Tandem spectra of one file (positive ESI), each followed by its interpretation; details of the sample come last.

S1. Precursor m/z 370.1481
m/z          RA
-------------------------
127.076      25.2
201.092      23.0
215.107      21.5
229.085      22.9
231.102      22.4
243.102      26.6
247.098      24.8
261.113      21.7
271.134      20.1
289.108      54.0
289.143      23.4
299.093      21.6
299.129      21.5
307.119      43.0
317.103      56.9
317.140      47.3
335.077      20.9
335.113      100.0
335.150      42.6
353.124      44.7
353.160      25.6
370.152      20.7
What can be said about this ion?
C17H24NO8+; most likely C17H20O8 as [M+NH4]+. No structure assigned. RT 185 s.
Peak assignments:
  m/z 127.076 C7H11O2+
  m/z 201.092 C13H13O2+
  m/z 215.107 C14H15O2+
  m/z 231.102 C14H15O3+
  m/z 243.102 C15H15O3+
  m/z 247.098 C14H15O4+
  m/z 261.113 C15H17O4+
  m/z 289.108 C16H17O5+ loss of CH7NO3
  m/z 299.093 C17H15O5+ loss of H9NO3
  m/z 307.119 C16H19O6+ loss of CH5NO2
  m/z 317.103 C17H17O6+ loss of 2 H2O + NH3
  m/z 335.113 C17H19O7+ loss of H2O + NH3
  m/z 353.124 C17H21O8+ loss of NH3
  m/z 370.152 C17H24NO8+ precursor

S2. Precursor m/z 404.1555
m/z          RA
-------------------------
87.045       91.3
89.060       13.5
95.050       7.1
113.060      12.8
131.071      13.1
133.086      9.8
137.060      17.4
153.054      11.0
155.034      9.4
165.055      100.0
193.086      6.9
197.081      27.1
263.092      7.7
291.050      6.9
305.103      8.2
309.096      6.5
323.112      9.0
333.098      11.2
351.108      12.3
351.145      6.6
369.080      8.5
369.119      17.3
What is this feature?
C17H26NO10+; most likely C17H22O10 as [M+NH4]+. No structure assigned. This scan alone may not settle the call. RT 172 s.
Peak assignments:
  m/z 87.045 C4H7O2+
  m/z 89.060 C4H9O2+
  m/z 95.050 C6H7O+
  m/z 113.060 C6H9O2+
  m/z 131.071 C6H11O3+
  m/z 133.086 C6H13O3+
  m/z 137.060 C8H9O2+
  m/z 153.054 C8H9O3+
  m/z 155.034 C7H7O4+
  m/z 165.055 C9H9O3+
  m/z 193.086 C11H13O3+
  m/z 197.081 C10H13O4+
  m/z 263.092 C14H15O5+
  m/z 291.050 C14H11O7+
  m/z 305.103 C16H17O6+ loss of CH9NO4
  m/z 333.098 C17H17O7+ loss of H9NO3
  m/z 351.108 C17H19O8+ loss of 2 H2O + NH3
  m/z 369.119 C17H21O9+ loss of H2O + NH3

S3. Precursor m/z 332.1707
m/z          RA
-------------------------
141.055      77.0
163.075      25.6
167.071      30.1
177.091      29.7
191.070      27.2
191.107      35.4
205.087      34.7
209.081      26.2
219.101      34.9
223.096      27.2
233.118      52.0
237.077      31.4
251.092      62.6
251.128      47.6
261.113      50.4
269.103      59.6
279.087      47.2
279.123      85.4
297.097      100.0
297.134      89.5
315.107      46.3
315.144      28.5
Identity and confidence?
C15H26NO7+; most likely C15H22O7 as [M+NH4]+. No structure assigned. RT 184 s.
Peak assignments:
  m/z 141.055 C7H9O3+
  m/z 167.071 C9H11O3+
  m/z 177.091 C11H13O2+
  m/z 191.107 C12H15O2+
  m/z 205.087 C12H13O3+
  m/z 223.096 C12H15O4+
  m/z 233.118 C14H17O3+ loss of CH9NO4
  m/z 237.077 C12H13O5+ loss of C3H13NO2
  m/z 251.092 C13H15O5+ loss of C2H11NO2
  m/z 251.128 C14H19O4+ loss of CH7NO3
  m/z 261.113 C15H17O4+ loss of H9NO3
  m/z 269.103 C13H17O6+ loss of C2H9NO
  m/z 279.123 C15H19O5+ loss of 2 H2O + NH3
  m/z 297.134 C15H21O6+ loss of H2O + NH3
  m/z 315.144 C15H23O7+ loss of NH3

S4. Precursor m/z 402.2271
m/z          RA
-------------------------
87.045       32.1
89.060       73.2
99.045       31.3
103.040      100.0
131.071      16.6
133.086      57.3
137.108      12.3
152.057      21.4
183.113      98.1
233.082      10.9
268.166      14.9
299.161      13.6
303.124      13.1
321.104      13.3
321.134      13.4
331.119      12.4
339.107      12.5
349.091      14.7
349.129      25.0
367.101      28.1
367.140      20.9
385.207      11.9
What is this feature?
Fragments with one fitting formula: 137.108 C8H13N2+, 103.040 C4H7O3+, 99.045 C5H7O2+, 89.060 C4H9O2+, 87.045 C4H7O2+. RT 179 s.

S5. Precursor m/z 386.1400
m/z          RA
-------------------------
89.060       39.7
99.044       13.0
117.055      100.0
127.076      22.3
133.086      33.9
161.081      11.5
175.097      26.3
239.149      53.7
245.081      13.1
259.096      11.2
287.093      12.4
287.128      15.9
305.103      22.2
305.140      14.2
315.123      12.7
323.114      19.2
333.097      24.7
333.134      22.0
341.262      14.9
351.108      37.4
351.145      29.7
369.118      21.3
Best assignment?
Fragments with one fitting formula: 117.055 C5H9O3+, 89.060 C4H9O2+. RT 184 s.

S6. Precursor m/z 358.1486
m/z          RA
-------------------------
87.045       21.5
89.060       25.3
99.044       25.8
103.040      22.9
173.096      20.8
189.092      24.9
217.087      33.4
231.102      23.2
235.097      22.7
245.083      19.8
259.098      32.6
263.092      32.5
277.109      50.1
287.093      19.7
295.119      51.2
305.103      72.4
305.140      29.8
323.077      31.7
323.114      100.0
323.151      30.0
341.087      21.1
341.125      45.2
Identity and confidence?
Reads as metal adduct ion. RT 175 s.

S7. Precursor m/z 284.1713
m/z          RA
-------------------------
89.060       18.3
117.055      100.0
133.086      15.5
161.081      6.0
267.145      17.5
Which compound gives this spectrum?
[M+NH4]+ of C11H22O7; best candidate, uncertain: COC(=O)COCCOCCOCCOCCO. Class: Carboxylic acids and derivatives. RT 173 s.
Possible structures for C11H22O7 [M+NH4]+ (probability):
  0.69 COC(=O)COCCOCCOCCOCCO
  0.31 other
Peak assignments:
  m/z 89.060 C4H9O2+
  m/z 117.055 C5H9O3+
  m/z 133.086 C6H13O3+
  m/z 267.145 C11H23O7+ loss of NH3

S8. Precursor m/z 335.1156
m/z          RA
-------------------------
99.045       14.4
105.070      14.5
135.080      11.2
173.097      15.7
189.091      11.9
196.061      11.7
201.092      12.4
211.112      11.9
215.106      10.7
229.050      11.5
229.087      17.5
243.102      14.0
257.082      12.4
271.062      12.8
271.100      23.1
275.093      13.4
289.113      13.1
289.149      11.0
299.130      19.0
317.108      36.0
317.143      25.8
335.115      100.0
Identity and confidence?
Losses from the precursor: CH2O2 + H2O to 271.100. Fragments with one fitting formula: 105.070 C8H9+, 99.045 C5H7O2+. RT 180 s.

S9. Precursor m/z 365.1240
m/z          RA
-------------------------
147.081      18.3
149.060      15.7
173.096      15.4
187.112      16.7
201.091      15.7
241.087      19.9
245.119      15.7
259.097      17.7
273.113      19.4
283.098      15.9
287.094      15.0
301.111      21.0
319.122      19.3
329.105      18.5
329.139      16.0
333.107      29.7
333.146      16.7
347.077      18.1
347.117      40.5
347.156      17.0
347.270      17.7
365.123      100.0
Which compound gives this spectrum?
Ion formula probably C18H21O8+. This scan alone may not settle the call. RT 177 s.
Peak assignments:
  m/z 147.081 C10H11O+
  m/z 149.060 C9H9O2+
  m/z 173.096 C12H13O+
  m/z 187.112 C13H15O+
  m/z 201.091 C13H13O2+
  m/z 241.087 C15H13O3+
  m/z 245.119 C15H17O3+
  m/z 259.097 C15H15O4+
  m/z 273.113 C16H17O4+ loss of C2H4O4
  m/z 283.098 C17H15O4+ loss of CH6O4
  m/z 287.094 C16H15O5+ loss of C2H6O3
  m/z 365.123 C18H21O8+ precursor

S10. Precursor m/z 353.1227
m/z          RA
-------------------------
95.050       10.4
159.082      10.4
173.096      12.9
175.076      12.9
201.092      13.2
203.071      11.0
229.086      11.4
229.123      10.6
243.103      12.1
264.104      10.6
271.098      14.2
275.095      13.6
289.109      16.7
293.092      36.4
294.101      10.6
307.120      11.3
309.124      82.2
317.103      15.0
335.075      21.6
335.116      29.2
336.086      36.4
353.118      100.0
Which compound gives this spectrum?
Losses from the precursor: 2 H2O to 317.103, CH2O2 + H2O to 289.109. Fragments with one fitting formula: 95.050 C6H7O+. RT 174 s.

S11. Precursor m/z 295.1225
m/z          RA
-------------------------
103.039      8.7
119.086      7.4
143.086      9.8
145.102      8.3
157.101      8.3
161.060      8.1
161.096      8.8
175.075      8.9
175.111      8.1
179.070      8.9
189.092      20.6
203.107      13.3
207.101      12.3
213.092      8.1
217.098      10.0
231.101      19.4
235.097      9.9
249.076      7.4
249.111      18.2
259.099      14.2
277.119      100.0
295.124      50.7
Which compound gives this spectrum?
Fragments with one fitting formula: 157.101 C12H13+, 145.102 C11H13+, 143.086 C11H11+, 119.086 C9H11+, 103.039 C4H7O3+. RT 179 s.

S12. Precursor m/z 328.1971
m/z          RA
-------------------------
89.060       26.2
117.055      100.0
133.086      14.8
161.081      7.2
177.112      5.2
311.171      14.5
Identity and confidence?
[M+NH4]+ of C13H26O8, probably COC(=O)COCCOCCOCCOCCOCCO. Class: Carboxylic acids and derivatives. RT 182 s.
Possible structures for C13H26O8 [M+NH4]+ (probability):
  0.73 COC(=O)COCCOCCOCCOCCOCCO
  0.27 other
Peak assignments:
  m/z 89.060 C4H9O2+
  m/z 117.055 C5H9O3+
  m/z 133.086 C6H13O3+
  m/z 161.081 C7H13O4+
  m/z 177.112 C8H17O4+
  m/z 311.171 C13H27O8+ loss of NH3

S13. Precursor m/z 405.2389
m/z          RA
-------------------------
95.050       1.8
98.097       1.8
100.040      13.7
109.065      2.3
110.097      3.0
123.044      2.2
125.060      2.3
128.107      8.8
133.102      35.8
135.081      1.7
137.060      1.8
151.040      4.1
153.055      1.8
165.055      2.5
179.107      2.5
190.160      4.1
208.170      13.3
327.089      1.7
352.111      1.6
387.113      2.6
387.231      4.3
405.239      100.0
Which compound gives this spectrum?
Ion formula probably C22H33N2O5+. RT 183 s.
Peak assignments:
  m/z 95.050 C6H7O+
  m/z 98.097 C6H12N+
  m/z 100.040 C4H6NO2+
  m/z 109.065 C7H9O+
  m/z 110.097 C7H12N+
  m/z 123.044 C7H7O2+
  m/z 125.060 C7H9O2+
  m/z 128.107 C7H14NO+
  m/z 133.102 C10H13+
  m/z 135.081 C9H11O+
  m/z 137.060 C8H9O2+
  m/z 151.040 C8H7O3+
  m/z 153.055 C8H9O3+
  m/z 165.055 C9H9O3+
  m/z 179.107 C11H15O2+
  m/z 190.160 C13H20N+
  m/z 208.170 C13H22NO+
  m/z 387.231 C22H31N2O4+ loss of H2O
  m/z 405.239 C22H33N2O5+ precursor

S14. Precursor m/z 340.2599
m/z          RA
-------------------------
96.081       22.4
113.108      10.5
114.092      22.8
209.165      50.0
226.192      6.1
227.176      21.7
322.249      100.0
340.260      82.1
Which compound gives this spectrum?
[M+H]+ of C18H33N3O3, probably O=C1CCCCCNC(=O)CCCCCNC(=O)CCCCCN1. Class: Lactams. RT 183 s.
Possible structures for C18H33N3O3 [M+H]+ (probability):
  0.75 O=C1CCCCCNC(=O)CCCCCNC(=O)CCCCCN1
  0.25 other
Peak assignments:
  m/z 96.081 C6H10N+
  m/z 113.108 C6H13N2+
  m/z 114.092 C6H12NO+
  m/z 209.165 C12H21N2O+
  m/z 226.192 C12H24N3O+
  m/z 227.176 C12H23N2O2+
  m/z 322.249 C18H32N3O2+ loss of H2O
  m/z 340.260 C18H34N3O3+ precursor

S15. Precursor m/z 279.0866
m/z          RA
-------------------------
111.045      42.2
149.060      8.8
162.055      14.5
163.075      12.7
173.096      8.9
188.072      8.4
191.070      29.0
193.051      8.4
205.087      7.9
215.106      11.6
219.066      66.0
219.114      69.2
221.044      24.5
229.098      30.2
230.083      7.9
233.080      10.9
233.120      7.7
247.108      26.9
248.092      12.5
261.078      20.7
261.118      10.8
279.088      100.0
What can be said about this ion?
The ion is C14H15O6+. RT 172 s.
Peak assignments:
  m/z 111.045 C6H7O2+
  m/z 149.060 C9H9O2+
  m/z 163.075 C10H11O2+
  m/z 173.096 C12H13O+
  m/z 191.070 C11H11O3+ loss of C3H4O3
  m/z 193.051 C10H9O4+ loss of C4H6O2
  m/z 205.087 C12H13O3+ loss of C2H2O3
  m/z 219.066 C12H11O4+ loss of C2H4O2
  m/z 221.044 C11H9O5+ loss of C3H6O
  m/z 261.078 C14H13O5+ loss of H2O
  m/z 279.088 C14H15O6+ precursor

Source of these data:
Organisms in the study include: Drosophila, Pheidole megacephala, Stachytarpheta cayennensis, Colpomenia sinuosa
Acquired on: Q Exactive
This injection: latitude and longitude as deposited: 21.59 N, 157.96 W; method: C18 reverse phase, positive mode, Q Exactive; material: seawater dissolved organic matter; extract: methanol (100%)
Study: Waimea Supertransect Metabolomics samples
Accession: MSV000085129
